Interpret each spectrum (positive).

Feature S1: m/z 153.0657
strong (>30%): 153.066 110.060 [C6H8NO+ (HNCO lost)] 108.044 [C6H6NO+ (CH3NO lost)] 136.038 [C7H6NO2+ (NH3 lost)] 126.055 [C6H8NO2+ (HCN lost)]
medium (5-30%): 151.061 92.050 [C6H6N+ (CH3NO2 lost)] 110.035 [C6H6O2+•] 78.035 [C5H4N+ (C2H5NO2 lost)] 80.051 96.043 [C5H6NO+ (C2H3NO lost)] 122.024 [C6H4NO2+ (CH5N lost)]
weak (<5%): 109.050 135.054 [C7H7N2O+ (H2O lost)] 136.014 95.015 111.061 67.043
Assignment: [M+H]+ of C7H8N2O2, probably N1-Methyl-2-pyridone-5-carboxamide, Cn1cc(C(N)=O)ccc1=O. Class: Pyridines and derivatives. Confidence 0.89. Retention 0.4 min.
Possible structures for C7H8N2O2 [M+H]+ (probability): N1-Methyl-2-pyridone-5-carboxamide, Cn1cc(C(N)=O)ccc1=O, p=0.89; other, p=0.11

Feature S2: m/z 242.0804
strong (>30%): 170.059 [C11H8NO+ (C3H4O2 lost)]
medium (5-30%): 115.054 [C9H7+] 121.100 142.064 [C10H8N+] 167.108 181.084 98.976 107.087 116.986 149.093 93.071 145.102
weak (<5%): 91.054 [C7H7+] 167.073 146.995 171.034 163.110 199.070
Assignment: Ion formula probably C14H12NO3+. Confidence 0.74. Retention 3.7 min.

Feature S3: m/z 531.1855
strong (>30%): 203.033 [C11H7O4+] 215.033 [C12H7O4+] 299.236
medium (5-30%): 135.117 [C10H15+] 204.037 529.295 257.226 357.237 281.226 141.017 [C6H5O4+] 107.083 216.036 300.239 121.100 [C9H13+] 357.206 337.147 145.102 [C11H13+] 359.219
Assignment: Ion formula probably C27H31O11+. Confidence 0.79. Retention 5.0 min.

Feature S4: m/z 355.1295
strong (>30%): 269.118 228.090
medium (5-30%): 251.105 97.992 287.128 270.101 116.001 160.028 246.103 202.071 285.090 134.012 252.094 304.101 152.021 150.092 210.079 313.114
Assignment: Probably not a sample metabolite as such: calcium adduct ion, CaC13H23N4O5+. Confidence 0.53. Retention 3.0 min.

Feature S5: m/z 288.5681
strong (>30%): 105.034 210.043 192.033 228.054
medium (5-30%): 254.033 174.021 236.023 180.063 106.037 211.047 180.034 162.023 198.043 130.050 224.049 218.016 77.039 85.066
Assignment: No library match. No formula scored well. Low-mass fragments fit 77.039 C6H5+. Retention 1.5 min.

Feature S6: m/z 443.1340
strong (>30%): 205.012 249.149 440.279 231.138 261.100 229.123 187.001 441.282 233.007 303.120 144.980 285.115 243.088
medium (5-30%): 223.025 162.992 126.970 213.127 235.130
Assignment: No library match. No formula scored well. Retention 4.2 min.

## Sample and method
Species: Homo sapiens
Acquired on: impact
Sample: material: Urine; clinical group: type 1 diabetes; method: C18 RP-UHPLC, positive mode, Bruker Maxis Impact
Data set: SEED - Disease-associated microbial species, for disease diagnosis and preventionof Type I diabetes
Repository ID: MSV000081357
